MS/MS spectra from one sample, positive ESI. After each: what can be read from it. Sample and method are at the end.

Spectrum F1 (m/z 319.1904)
250.0059; 999 | 231.9952; 966 | 319.1909; 828 = C19H27O4+ (precursor) | 301.1801; 594 = C19H25O3+ | 145.1014; 352 = C11H13+ | 255.0117; 322 | 133.1013; 281 = C10H13+ | 287.1648; 251 = C18H23O3+ | 121.1010; 245 = C9H13+ | 259.1342; 242 | 163.1117; 242 = C11H15O+ | 259.1697; 225 = C17H23O2+ | 227.1434; 225 = C16H19O+ | 213.1272; 220 = C15H17O+ | 241.1227; 220 = C16H17O2+ | 199.1119; 219 = C14H15O+ | 157.1008; 217 = C12H13+ | 273.1847; 209 = C18H25O2+ | 283.1696; 207 = C19H23O2+ | 287.1288; 206 | 185.1323; 205 = C14H17+ | 171.1168; 205 = C13H15+ | 185.0966; 197 = C13H13O+ | 159.1168; 197 = C12H15+ | 273.0215; 195 | 217.1225; 191 = C14H17O2+ | 143.0860; 189 = C11H11+ | 173.1328; 185 = C13H17+
-> Composition C19H27O4+; not identified further. Confidence 0.91. RT 8.5 min.

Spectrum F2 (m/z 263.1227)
263.1235; 999 = C13H24ClOS+ (precursor) | 95.0856; 842 = C7H11+ | 177.1639; 710 = C13H21+ | 81.0701; 679 = C6H9+ | 227.1465; 535 = C13H23OS+ | 121.1012; 527 = C9H13+ | 107.0856; 427 = C8H11+ | 117.0369; 362 = C5H9OS+ | 93.0699; 309 = C7H9+ | 109.1013; 307 = C8H13+ | 77.0058; 277 = C2H5OS+ | 137.1326; 247 = C10H17+ | 135.1168; 234 = C10H15+ | 143.0623; 191 = C8H12Cl+ | 103.0212; 172 = C4H7OS+ | 203.1066; 146 | 79.0546; 141 = C6H7+ | 123.1169; 136 = C9H15+ | 157.0779; 131 = C9H14Cl+ | 83.0857; 124 = C6H11+ | 119.0528; 122 = C5H11OS+ | 119.0856; 112 = C9H11+ | 245.1546; 112 | 133.1012; 104 = C10H13+ | 157.1011; 97 | 189.0915; 96 | 185.0960; 96 | 203.1430; 94
-> Best ion formula, uncertain: C13H24ClOS+. Confidence 0.53. RT 8.8 min.

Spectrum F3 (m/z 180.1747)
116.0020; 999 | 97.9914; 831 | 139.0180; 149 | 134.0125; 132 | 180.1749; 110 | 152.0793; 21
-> Composition C12H22N+; not identified further. This scan alone may not settle the call. Much of the strong signal is not assigned to this ion. RT 9.1 min.

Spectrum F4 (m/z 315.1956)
241.0980; 999 | 315.1959; 912 = C20H27O3+ (precursor) | 297.1853; 656 = C20H25O2+ | 283.1082; 360 | 159.1170; 212 = C12H15+ | 107.0858; 155 = C8H11+ | 269.1555; 150 | 145.1008; 150 = C11H13+ | 119.0855; 148 = C9H11+ | 195.1173; 146 = C15H15+ | 269.1901; 134 = C19H25O+ | 157.1015; 132 = C12H13+ | 131.0856; 127 = C10H11+ | 135.0805; 127 = C9H11O+ | 251.1804; 125 = C19H23+ | 133.1012; 123 = C10H13+ | 169.1018; 121 = C13H13+ | 205.1229; 121 = C13H17O2+ | 121.1013; 120 = C9H13+ | 185.1329; 115 = C14H17+ | 171.1171; 115 = C13H15+ | 95.0856; 115 = C7H11+ | 173.1327; 115 = C13H17+ | 93.0699; 113 = C7H9+ | 209.1326; 112 = C16H17+ | 255.1386; 107 = C17H19O2+ | 215.1075; 101 = C14H15O2+ | 297.1502; 101
-> Composition C20H27O3+; not identified further. Confidence 1.00. RT 9.2 min.

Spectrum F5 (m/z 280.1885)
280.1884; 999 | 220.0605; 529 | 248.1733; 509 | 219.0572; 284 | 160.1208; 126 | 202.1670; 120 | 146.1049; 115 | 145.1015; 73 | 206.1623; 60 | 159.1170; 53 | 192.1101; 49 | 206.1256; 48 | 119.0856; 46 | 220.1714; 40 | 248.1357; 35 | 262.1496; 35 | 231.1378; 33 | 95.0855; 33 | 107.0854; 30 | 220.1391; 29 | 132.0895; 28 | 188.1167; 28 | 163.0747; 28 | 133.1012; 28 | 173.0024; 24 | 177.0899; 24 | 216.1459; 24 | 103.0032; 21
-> Composition C14H27NNaO3+; not identified further. Another ion of the same compound would help confirm this. RT 9.2 min.

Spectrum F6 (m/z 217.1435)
125.0962; 999 = C8H13O+ | 97.1013; 758 = C7H13+ | 203.1279; 503 = C10H19O4+ | 107.0856; 289 = C8H11+ | 135.0806; 227 = C9H11O+ | 83.0857; 174 = C6H11+ | 153.0911; 160 = C9H13O2+ | 157.1015; 86 | 93.0700; 83 = C7H9+ | 79.0546; 68 = C6H7+ | 157.1220; 67 = C9H17O2+ | 171.1171; 65 | 81.0701; 64 = C6H9+ | 143.0858; 51 | 199.1114; 47 | 171.1017; 47 = C9H15O3+ | 175.1114; 45 | 157.0419; 44 | 189.1273; 38 | 131.0854; 30 | 117.0702; 28 | 143.1070; 27 | 111.0805; 26 | 129.0700; 26 | 147.0804; 24 | 133.1014; 24 | 83.0494; 24 | 91.0541; 23
-> [M+H]+ of C11H20O4, probably Dimethyl azelate, COC(=O)CCCCCCCC(=O)OC. Class: Fatty Acyls. Confidence 0.70. RT 9.3 min.
Candidates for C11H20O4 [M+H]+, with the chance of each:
Dimethyl azelate, COC(=O)CCCCCCCC(=O)OC: 0.70
10-Methoxy-10-oxodecanoic acid, COC(=O)CCCCCCCCC(=O)O: 0.04
other: 0.26

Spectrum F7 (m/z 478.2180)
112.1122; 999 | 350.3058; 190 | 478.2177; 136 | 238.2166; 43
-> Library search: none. Candidate ion formulas, none certain: C23H32N3O8+ (70% of fragment height). By mass alone: 112.1122 C7H14N+. RT 9.4 min.

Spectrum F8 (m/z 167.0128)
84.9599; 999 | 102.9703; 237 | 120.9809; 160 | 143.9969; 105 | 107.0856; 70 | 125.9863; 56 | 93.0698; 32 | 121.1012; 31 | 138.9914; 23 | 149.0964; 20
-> Reads as inorganic or metal-containing ion. Confidence 0.80. RT 9.4 min.

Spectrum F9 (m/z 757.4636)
757.4642; 999 = C42H65N2O10+ (precursor) | 697.4430; 303 = C40H61N2O8+ | 679.4351; 122 | 739.4515; 119 = C42H63N2O9+ | 248.2017; 38 = C16H26NO+ | 112.1121; 27 = C7H14N+ | 661.4281; 24 | 711.6879; 19 | 98.0961; 19 = C6H12N+ | 347.4249; 18 | 440.3955; 17 | 109.0652; 15 = C7H9O+ | 110.9309; 14
-> C42H65N2O10+; most likely C42H64N2O10 as [M+H]+. No structure assigned. Confidence 0.73. RT 9.5 min.
Candidates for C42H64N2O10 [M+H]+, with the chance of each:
CNCCNCC1(O)C2OC(=O)C=C2C2C(CC3(O)C2(C)CCC2C3(O)CC3CC(C(C)C4CCCC4)CCC4C(O)CCC2(C=O)C34OC(C)=O)C1O (in silico): 0.05
CNCCNCC1(O)C2OC(=O)C=C2C2C(CC3(OC(C)=O)C2(C)CCC2C3(O)CC3CC(C(C)C4CCCC4)CCC4C(O)CCC2(C=O)C34O)C1O (in silico): 0.03
CNCCNCC1(O)C2OC(=O)C=C2C2C(CC3(O)C2(C)CCC2C3(O)CC3CC(C(C)C4CCCC4)CCC4C(OC(C)=O)CCC2(C=O)C34O)C1O (in silico): 0.03
other: 0.89

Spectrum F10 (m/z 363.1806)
363.1784; 999 = C20H27O6+ (precursor) | 107.0854; 498 = C8H11+ | 95.0856; 495 = C7H11+ | 271.1674; 452 | 119.0857; 435 = C9H11+ | 161.0964; 427 = C11H13O+ | 133.1011; 419 = C10H13+ | 285.1849; 409 = C19H25O2+ | 159.1169; 409 = C12H15+ | 197.1334; 406 = C15H17+ | 93.0699; 405 = C7H9+ | 331.1912; 405 | 313.1805; 395 | 243.1382; 383 = C16H19O2+ | 345.2065; 377 | 171.1166; 377 = C13H15+ | 173.1328; 375 = C13H17+ | 225.1276; 375 = C16H17O+ | 105.0700; 370 = C8H9+ | 95.0493; 363 = C6H7O+ | 271.1335; 360 = C17H19O3+ | 147.1172; 332 = C11H15+ | 211.1122; 329 = C15H15O+ | 257.1540; 329 = C17H21O2+ | 157.1015; 328 = C12H13+ | 187.1119; 328 = C13H15O+ | 109.0649; 326 = C7H9O+ | 285.1490; 326 = C18H21O3+
-> C20H27O6+; most likely C20H26O6 as [M+H]+. No structure assigned. Confidence 0.84. RT 9.5 min.

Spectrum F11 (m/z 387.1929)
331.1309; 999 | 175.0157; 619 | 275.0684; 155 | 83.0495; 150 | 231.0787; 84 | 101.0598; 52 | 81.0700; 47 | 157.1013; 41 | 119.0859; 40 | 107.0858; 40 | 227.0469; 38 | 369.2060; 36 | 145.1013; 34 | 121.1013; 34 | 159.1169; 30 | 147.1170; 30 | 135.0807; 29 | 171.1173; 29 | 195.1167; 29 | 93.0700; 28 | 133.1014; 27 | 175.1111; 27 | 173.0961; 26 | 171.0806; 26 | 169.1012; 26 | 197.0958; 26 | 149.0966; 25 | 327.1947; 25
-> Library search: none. Candidate ion formulas, none certain: C19H32O6P+ (97% of fragment height). Neutral losses: C4H8 to 331.1309. By mass alone: 101.0598 C5H9O2+, 83.0495 C5H7O+. RT 9.6 min.

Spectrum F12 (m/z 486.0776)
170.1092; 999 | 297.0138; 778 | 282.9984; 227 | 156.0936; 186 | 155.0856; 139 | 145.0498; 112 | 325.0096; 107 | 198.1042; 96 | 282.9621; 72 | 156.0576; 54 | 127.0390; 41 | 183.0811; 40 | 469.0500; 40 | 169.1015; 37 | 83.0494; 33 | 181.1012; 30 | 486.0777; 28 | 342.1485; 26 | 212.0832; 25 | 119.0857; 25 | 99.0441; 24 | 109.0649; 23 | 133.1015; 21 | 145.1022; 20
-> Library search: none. No formula scored well. Neutral losses: C8H13NO5 to 282.9984. By mass alone: 155.0856 C12H11+, 145.0498 C6H9O4+. RT 9.6 min.

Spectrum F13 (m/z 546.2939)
285.2428; 999 = C17H33O3+ | 211.2059; 310 = C14H27O+ | 95.0856; 173 = C7H11+ | 303.2534; 114 = C17H35O4+ | 109.1013; 105 = C8H13+ | 85.1013; 97 = C6H13+ | 81.0701; 77 = C6H9+ | 123.1169; 66 = C9H15+ | 229.2165; 57 = C14H29O2+ | 111.1169; 51 = C8H15+ | 97.1013; 48 = C7H13+ | 83.0858; 40 = C6H11+ | 137.1328; 33 | 193.1942; 25 | 191.0007; 22 | 511.2593; 21 | 127.0390; 20
-> A weak lead: SQMG 14:0, C23H44O11S, [M+NH4]+. Confidence 0.67. RT 9.6 min.

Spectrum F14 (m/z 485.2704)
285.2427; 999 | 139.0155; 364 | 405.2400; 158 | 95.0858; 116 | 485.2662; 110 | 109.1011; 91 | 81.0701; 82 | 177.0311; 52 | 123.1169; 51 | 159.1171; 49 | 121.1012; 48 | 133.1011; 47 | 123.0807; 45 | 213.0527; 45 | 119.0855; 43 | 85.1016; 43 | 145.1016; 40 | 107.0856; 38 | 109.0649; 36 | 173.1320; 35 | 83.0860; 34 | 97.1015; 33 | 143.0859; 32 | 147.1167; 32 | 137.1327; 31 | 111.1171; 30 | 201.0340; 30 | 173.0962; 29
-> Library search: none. No formula scored well. By mass alone: 123.1169 C9H15+, 109.1011 C8H13+, 95.0858 C7H11+, 81.0701 C6H9+. RT 9.7 min.

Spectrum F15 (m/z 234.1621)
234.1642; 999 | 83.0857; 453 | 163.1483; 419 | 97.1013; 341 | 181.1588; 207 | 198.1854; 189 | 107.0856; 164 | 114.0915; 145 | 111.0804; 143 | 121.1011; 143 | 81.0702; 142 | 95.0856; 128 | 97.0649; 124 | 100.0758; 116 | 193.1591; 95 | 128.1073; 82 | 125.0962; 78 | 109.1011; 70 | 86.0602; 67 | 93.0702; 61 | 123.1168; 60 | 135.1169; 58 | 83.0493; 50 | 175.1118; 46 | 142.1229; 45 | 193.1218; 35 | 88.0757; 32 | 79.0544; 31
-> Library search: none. No formula scored well. Neutral losses: HCl to 198.1854. By mass alone: 163.1483 C12H19+, 142.1229 C8H16NO+, 135.1169 C10H15+, 128.1073 C7H14NO+, 125.0962 C8H13O+, 114.0915 C6H12NO+, 107.0856 C8H11+, 100.0758 C5H10NO+, 97.1013 C7H13+, 97.0649 C6H9O+, 95.0856 C7H11+, 93.0702 C7H9+, 88.0757 C4H10NO+, 86.0602 C4H8NO+, 83.0857 C6H11+, 83.0493 C5H7O+, 81.0702 C6H9+, 79.0544 C6H7+. RT 9.8 min.

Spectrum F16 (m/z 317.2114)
317.2112; 999 = C20H29O3+ (precursor) | 106.0862; 646 | 299.2010; 434 = C20H27O2+ | 88.0757; 353 | 257.1544; 314 = C17H21O2+ | 119.0856; 273 = C9H11+ | 171.1171; 271 = C13H15+ | 121.1015; 266 = C9H13+ | 109.1016; 251 = C8H13+ | 95.0858; 243 = C7H11+ | 197.1325; 241 = C15H17+ | 243.1375; 239 = C16H19O2+ | 159.1165; 234 = C12H15+ | 183.1167; 232 = C14H15+ | 285.1854; 216 = C19H25O2+ | 157.1017; 209 = C12H13+ | 135.0804; 206 = C9H11O+ | 133.1012; 198 = C10H13+ | 285.1483; 194 | 239.1436; 191 = C17H19O+ | 169.1012; 191 = C13H13+ | 215.1427; 188 = C15H19O+ | 93.0700; 185 = C7H9+ | 149.0964; 184 = C10H13O+ | 81.0701; 181 = C6H9+ | 271.2055; 181 = C19H27O+ | 187.1478; 181 = C14H19+ | 173.1327; 174 = C13H17+
-> Composition C20H29O3+; not identified further. Confidence 0.99. RT 10.0 min.

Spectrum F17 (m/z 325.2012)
209.1174; 999 = C12H17O3+ | 237.1124; 869 = C13H17O4+ | 269.1386; 172 = C14H21O5+ | 153.0547; 101 = C8H9O3+ | 293.1765; 74 | 191.1068; 62 = C12H15O2+ | 181.0497; 60 = C9H9O4+ | 111.0441; 54 = C6H7O2+ | 325.2047; 42 = C18H29O5+ (precursor) | 251.1437; 31 | 219.1014; 31 | 181.1221; 29 | 115.0390; 27 | 163.1118; 20
-> C18H29O5+; most likely C18H28O5 as [M+H]+. No structure assigned. Confidence 0.84. RT 10.1 min.

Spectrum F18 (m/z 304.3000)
304.3002; 999 = C21H38N+ (precursor) | 91.0543; 523 = C7H7+ | 212.2374; 293 = C14H30N+
-> Benzododecinium, CCCCCCCCCCCC[N+](C)(C)Cc1ccccc1 or a close isomer (C21H38N, [M]+). Confidence 0.97. RT 10.2 min.
Candidates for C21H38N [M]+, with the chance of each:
Benzododecinium, CCCCCCCCCCCC[N+](C)(C)Cc1ccccc1: 0.97
other: 0.03

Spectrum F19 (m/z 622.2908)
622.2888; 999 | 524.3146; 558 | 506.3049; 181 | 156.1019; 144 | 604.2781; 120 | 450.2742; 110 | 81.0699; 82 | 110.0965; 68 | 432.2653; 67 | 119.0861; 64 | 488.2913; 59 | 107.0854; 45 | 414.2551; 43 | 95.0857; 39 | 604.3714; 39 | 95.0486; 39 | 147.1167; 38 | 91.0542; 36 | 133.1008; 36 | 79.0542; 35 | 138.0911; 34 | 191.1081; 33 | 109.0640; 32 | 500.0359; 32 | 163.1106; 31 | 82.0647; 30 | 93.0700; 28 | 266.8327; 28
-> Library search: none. Candidate ion formulas, none certain: C33H46NNaO7P+ (93% of fragment height). Neutral losses: H3PO4 to 524.3146. By mass alone: 156.1019 C8H14NO2+, 147.1167 C11H15+, 138.0911 C8H12NO+, 133.1008 C10H13+, 119.0861 C9H11+, 110.0965 C7H12N+, 107.0854 C8H11+, 95.0857 C7H11+, 93.0700 C7H9+, 91.0542 C7H7+, 82.0647 C5H8N+, 81.0699 C6H9+, 79.0542 C6H7+. RT 10.2 min.

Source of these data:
Source given for the study: environmental samples
Acquired on: Q Exactive
Sample: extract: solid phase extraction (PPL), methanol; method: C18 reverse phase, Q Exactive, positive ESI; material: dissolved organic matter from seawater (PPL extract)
Data set: Lab ETNP 2017 and 2018
